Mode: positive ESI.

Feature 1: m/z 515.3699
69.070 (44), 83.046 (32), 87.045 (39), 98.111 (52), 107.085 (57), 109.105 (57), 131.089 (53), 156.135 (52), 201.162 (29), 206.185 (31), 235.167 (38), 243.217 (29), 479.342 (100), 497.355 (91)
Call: Fragments with one fitting formula: 107.085 C8H11+, 87.045 C4H7O2+, 69.070 C5H9+. No confident formula. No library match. Eluted at 3.8 min.

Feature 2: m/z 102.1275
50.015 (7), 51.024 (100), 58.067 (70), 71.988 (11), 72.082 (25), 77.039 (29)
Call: Ion C6H16N+, likely [M+H]+ of C6H15N; structure open. Eluted at 3.8 min.

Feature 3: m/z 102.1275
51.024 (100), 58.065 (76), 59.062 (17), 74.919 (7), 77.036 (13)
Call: Ion C6H16N+, likely [M+H]+ of C6H15N; structure open. Eluted at 3.8 min.

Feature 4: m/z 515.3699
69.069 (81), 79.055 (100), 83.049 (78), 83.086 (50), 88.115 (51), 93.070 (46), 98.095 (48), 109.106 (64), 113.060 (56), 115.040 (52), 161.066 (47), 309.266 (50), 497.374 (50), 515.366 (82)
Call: Fragments with one fitting formula: 98.095 C6H12N+, 93.070 C7H9+, 83.086 C6H11+, 79.055 C6H7+, 69.069 C5H9+. No confident formula. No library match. Eluted at 3.8 min.

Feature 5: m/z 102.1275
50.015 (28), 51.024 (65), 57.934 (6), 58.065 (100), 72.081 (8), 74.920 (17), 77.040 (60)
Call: Ion C6H16N+, likely [M+H]+ of C6H15N; structure open. Eluted at 3.8 min.

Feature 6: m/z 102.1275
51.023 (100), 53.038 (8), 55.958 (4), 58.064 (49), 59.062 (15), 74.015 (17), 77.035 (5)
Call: Ion C6H16N+, likely [M+H]+ of C6H15N; structure open. Eluted at 3.8 min.

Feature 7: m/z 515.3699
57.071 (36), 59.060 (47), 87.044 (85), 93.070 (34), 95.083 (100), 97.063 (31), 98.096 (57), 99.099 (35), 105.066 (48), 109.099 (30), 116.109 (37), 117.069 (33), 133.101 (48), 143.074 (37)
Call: Best ion formula, uncertain: C30H52NaO5+. The call may need more than this one scan. Eluted at 3.8 min.

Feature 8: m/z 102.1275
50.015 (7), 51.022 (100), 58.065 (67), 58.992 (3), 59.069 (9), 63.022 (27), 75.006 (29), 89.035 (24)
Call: Ion C6H16N+, likely [M+H]+ of C6H15N; structure open. Eluted at 3.8 min.

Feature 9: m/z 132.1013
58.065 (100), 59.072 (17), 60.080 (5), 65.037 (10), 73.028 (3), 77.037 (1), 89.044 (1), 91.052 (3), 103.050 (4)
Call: Ion formula C6H14NO2+; adduct and structure open. This scan alone may not settle the call. (p = 0.98). Eluted at 3.8 min.
Peaks:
58.065 C3H8N+ (C3H6O2 lost)
60.080 C3H10N+ (C3H4O2 lost)
65.037 C5H5+ (CH9NO2 lost)
Chance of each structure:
(3-hydroxy-2-oxopropyl)-trimethylazanium, C[N+](C)(C)CC(=O)CO as [M]+ 4%
Alanine betaine, CC(C(=O)[O-])[N+](C)(C)C as [M]+ 4%
(2-methoxy-2-oxoethyl)-trimethylazanium, COC(=O)C[N+](C)(C)C as [M]+ 3%
none of these 89%

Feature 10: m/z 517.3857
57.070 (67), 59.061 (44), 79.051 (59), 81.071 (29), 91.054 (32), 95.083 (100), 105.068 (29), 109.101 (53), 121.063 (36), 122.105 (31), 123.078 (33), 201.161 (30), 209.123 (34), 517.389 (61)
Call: Fragments with one fitting formula: 91.054 C7H7+, 59.061 C2H7N2+, 57.070 C4H9+. Often a marker: 91.054 (benzyl or tropylium); isomers are possible. No confident formula. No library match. Eluted at 3.8 min.

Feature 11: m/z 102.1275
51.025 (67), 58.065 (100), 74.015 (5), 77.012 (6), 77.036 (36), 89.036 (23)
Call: Ion formula C6H16N+; adduct and structure open. This scan alone may not settle the call. Much of the strong signal is not assigned to this ion. Eluted at 3.8 min.

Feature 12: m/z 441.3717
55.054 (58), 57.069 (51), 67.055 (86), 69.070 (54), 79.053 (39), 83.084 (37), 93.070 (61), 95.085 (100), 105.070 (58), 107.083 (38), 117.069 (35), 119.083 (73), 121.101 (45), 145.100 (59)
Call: Ion C30H49O2+, likely [M+H]+ of C30H48O2; structure open. (p = 0.76). Eluted at 3.9 min.
Peaks:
55.054 C4H7+
57.069 C4H9+
67.055 C5H7+
69.070 C5H9+
79.053 C6H7+
83.084 C6H11+
93.070 C7H9+
95.085 C7H11+
105.070 C8H9+
117.069 C9H9+
121.101 C9H13+
145.100 C11H13+
Chance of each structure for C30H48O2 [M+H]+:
Soyaspongenol C, CC1(C)C=CC2(C)CCC3(C)C(=CCC4C5(C)CCC(O)C(C)(CO)C5CCC43C)C2C1 8%
betulone, C=C(C)C1CCC2(CO)CCC3(C)C(CCC4C5(C)CCC(=O)C(C)(C)C5CCC43C)C12 8%
allobetulone, CC1(C)CCC23CCC4(C)C(CCC5C6(C)CCC(=O)C(C)(C)C6CCC54C)C2C1OC3 6%
none of these 78%

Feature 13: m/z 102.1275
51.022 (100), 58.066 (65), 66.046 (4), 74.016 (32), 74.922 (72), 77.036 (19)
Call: Ion formula C6H16N+; adduct and structure open. This scan alone may not settle the call. Eluted at 3.9 min.

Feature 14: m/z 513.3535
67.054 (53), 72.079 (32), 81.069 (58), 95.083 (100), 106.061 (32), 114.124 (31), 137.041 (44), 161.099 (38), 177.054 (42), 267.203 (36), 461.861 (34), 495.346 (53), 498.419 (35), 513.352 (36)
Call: Neutral losses: H2O to 495.346. No confident formula. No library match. Eluted at 3.9 min.

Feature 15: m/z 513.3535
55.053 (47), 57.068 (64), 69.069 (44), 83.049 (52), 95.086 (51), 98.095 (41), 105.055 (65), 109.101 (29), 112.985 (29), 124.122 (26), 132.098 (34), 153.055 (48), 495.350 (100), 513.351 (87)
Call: Fragments with one fitting formula: 98.095 C6H12N+, 95.086 C7H11+, 69.069 C5H9+, 55.053 C4H7+. No confident formula. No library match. Eluted at 3.9 min.

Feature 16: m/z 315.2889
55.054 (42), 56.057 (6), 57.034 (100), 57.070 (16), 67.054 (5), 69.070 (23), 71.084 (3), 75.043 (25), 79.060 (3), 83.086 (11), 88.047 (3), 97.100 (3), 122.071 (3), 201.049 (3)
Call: Likely the lipid MG O-16:1 (C19H38O3, [M+H]+). (p = 0.72). Eluted at 3.9 min.
Peaks:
55.054 C4H7+
57.034 C3H5O+
57.070 C4H9+
67.054 C5H7+
69.070 C5H9+
75.043 C3H7O2+
83.086 C6H11+

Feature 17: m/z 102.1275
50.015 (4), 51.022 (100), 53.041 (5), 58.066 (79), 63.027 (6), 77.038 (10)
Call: Ion C6H16N+, likely [M+H]+ of C6H15N; structure open. Eluted at 3.9 min.

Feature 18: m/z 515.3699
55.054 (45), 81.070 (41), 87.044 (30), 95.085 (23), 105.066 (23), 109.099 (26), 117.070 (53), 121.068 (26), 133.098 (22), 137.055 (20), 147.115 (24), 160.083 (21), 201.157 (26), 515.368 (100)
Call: Fragments with one fitting formula: 95.085 C7H11+, 87.044 C4H7O2+, 81.070 C6H9+, 55.054 C4H7+. No confident formula. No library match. Eluted at 3.9 min.

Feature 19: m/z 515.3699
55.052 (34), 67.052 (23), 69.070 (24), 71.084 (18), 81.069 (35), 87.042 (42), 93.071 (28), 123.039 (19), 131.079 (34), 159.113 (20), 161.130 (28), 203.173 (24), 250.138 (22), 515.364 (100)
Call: Fragments with one fitting formula: 93.071 C7H9+, 71.084 C5H11+, 69.070 C5H9+. No confident formula. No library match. Eluted at 3.9 min.

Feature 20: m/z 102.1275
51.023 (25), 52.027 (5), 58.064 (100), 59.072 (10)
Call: Likely Triethylamine, CCN(CC)CC (C6H15N, [M+H]+). (p = 0.76). Eluted at 3.9 min.
Peaks:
58.064 C3H8N+ (C3H8 lost)
Chance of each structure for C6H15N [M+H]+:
Triethylamine, CCN(CC)CC 76%
none of these 24%

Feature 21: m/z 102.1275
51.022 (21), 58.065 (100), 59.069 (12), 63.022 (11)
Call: Likely Triethylamine, CCN(CC)CC (C6H15N, [M+H]+). Class: Organonitrogen compounds. (p = 0.76). Eluted at 4.0 min.
Peaks:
58.065 C3H8N+ (C3H8 lost)
Chance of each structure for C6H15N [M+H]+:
Triethylamine, CCN(CC)CC 76%
none of these 24%

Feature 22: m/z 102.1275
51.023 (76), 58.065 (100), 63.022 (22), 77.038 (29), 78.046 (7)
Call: Ion C6H16N+, likely [M+H]+ of C6H15N; structure open. Eluted at 4.0 min.

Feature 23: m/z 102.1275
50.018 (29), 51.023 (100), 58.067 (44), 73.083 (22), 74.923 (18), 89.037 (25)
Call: Ion formula C6H16N+; adduct and structure open. This scan alone may not settle the call. Much of the strong signal is not assigned to this ion. Eluted at 4.0 min.

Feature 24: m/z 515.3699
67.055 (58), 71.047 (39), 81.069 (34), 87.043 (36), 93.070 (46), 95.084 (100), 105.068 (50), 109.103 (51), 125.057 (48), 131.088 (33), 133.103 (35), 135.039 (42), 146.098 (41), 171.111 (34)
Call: Fragments with one fitting formula: 87.043 C4H7O2+, 67.055 C5H7+. No confident formula. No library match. Eluted at 4.0 min.

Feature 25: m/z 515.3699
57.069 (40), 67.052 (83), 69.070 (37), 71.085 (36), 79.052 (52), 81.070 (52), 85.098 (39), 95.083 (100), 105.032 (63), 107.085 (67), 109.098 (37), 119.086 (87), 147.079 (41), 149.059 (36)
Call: Fragments with one fitting formula: 119.086 C9H11+, 81.070 C6H9+, 71.085 C5H11+, 69.070 C5H9+, 57.069 C4H9+. No confident formula. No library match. Eluted at 4.0 min.

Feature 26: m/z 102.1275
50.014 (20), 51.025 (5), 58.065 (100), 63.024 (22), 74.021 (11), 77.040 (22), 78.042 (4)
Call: Ion C6H16N+, likely [M+H]+ of C6H15N; structure open. Class: Organonitrogen compounds. This scan alone may not settle the call. (p = 0.91). Eluted at 4.0 min.
Peaks:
58.065 C3H8N+ (C3H8 lost)
Chance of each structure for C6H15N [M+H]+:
Triethylamine, CCN(CC)CC 34%
1,3-Dimethylbutylamine, CC(C)CC(C)N 9%
Dipropylamine, CCCNCCC 8%
hexylamine, CCCCCCN 7%
none of these 42%

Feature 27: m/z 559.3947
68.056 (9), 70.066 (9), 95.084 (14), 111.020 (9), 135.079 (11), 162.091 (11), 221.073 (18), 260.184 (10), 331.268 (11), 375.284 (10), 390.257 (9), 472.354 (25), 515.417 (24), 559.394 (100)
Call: Fragments with one fitting formula: 70.066 C4H8N+. Often a marker: 70.066 (proline immonium); isomers are possible. No confident formula. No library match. Eluted at 4.0 min.

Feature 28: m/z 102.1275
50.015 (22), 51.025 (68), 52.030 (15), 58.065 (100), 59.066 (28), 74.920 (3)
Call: Likely Triethylamine, CCN(CC)CC (C6H15N, [M+H]+). Eluted at 4.0 min.

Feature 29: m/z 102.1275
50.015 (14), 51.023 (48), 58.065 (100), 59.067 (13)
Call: Likely Triethylamine, CCN(CC)CC (C6H15N, [M+H]+). Class: Organonitrogen compounds. (p = 0.76). Eluted at 4.0 min.
Peaks:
58.065 C3H8N+ (C3H8 lost)
Chance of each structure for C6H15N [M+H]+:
Triethylamine, CCN(CC)CC 76%
none of these 24%

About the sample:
Study organism: Marine sponges, algae and tunicates
Study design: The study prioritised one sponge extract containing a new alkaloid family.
Material: marine sponge n-BuOH extract
Method: UPLC-QTOF MS/MS, Agilent 6545
Extract: n-BuOH partition of EtOH extract
Data set: Marine Specimens Lab
Accession: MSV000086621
